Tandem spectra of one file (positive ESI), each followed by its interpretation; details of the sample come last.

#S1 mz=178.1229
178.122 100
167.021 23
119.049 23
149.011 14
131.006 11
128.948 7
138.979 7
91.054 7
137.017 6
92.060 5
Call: Ion formula probably C11H16NO+. RT = 1.8 min

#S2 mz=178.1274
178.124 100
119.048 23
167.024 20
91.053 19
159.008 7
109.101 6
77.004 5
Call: Unknown. RT = 3.0 min

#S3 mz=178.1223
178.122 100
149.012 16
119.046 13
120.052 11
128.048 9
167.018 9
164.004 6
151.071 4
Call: Ion formula probably C11H16NO+. RT = 1.9 min

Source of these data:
Instrument: maXis
Study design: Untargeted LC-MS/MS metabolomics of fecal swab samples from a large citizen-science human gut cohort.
Run details: run type: blank
Dataset: AmericanGut3K dataset
Keywords: Fecal
Accession: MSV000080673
